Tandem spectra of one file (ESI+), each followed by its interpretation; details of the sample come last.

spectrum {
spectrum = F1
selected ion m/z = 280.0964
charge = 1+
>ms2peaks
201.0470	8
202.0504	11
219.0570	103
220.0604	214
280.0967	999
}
Probably not a sample metabolite as such: calcium adduct ion, CaC11H18N3O3+. RT = 801 s

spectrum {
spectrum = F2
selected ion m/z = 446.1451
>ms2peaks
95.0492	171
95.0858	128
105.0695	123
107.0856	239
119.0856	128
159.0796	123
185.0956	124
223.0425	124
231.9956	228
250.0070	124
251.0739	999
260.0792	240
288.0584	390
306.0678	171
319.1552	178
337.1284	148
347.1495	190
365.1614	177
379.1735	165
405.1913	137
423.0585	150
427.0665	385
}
By mass alone: 119.0856 C9H11+, 107.0856 C8H11+, 105.0695 C8H9+, 95.0858 C7H11+, 95.0492 C6H7O+. RT = 507 s

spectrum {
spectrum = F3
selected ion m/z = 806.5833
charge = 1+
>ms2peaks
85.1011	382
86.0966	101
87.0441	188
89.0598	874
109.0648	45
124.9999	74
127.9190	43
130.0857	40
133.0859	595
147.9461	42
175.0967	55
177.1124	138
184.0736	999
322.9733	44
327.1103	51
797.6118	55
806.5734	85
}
By mass alone: 133.0859 C6H13O3+, 89.0598 C4H9O2+, 87.0441 C4H7O2+, 86.0966 C5H12N+, 85.1011 C6H13+. RT = 631 s

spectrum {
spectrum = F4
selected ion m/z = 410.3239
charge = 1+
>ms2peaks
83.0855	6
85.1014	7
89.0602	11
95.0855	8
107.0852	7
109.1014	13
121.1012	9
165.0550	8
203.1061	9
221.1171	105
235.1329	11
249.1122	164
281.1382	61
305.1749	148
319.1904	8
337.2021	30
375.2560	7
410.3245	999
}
Best ion formula, uncertain: C22H45NNaO4+. Another ion of the same compound would help confirm this. RT = 651 s

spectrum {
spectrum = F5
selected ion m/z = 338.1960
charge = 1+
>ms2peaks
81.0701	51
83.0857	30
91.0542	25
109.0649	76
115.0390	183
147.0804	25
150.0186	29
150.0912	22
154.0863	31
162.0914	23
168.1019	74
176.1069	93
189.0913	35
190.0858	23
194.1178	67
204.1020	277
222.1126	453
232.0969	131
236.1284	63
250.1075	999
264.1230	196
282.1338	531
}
Ion C18H28NO5+, likely [M+H]+ of C18H27NO5; structure open. RT = 608 s.
Fragment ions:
- 81.0701 C6H9+
- 109.0649 C7H9O+
- 115.0390 C5H7O3+
- 168.1019 C9H14NO2+
- 176.1069 C11H14NO+
- 194.1178 C11H16NO2+
- 204.1020 C12H14NO2+
- 222.1126 C12H16NO3+
- 236.1284 C13H18NO3+
- 250.1075 C13H16NO4+ (C5H12O lost)
- 264.1230 C14H18NO4+ (C4H10O lost)
- 282.1338 C14H20NO5+ (C4H8 lost)

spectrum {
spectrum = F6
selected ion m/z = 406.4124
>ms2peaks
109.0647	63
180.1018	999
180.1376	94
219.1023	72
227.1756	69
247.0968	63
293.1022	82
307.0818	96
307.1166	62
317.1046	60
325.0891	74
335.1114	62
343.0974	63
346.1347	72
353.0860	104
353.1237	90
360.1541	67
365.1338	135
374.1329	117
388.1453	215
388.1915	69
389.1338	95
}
By mass alone: 109.0647 C7H9O+. RT = 179 s

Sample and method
Source given for the study: environmental samples
Instrument: Q Exactive
Study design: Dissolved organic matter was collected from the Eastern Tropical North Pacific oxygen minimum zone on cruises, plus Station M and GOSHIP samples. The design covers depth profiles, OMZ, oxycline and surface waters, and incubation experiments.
Extract: solid phase extraction (PPL), methanol
Method: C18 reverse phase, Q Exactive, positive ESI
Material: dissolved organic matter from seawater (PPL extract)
Project: Lab ETNP 2017 and 2018
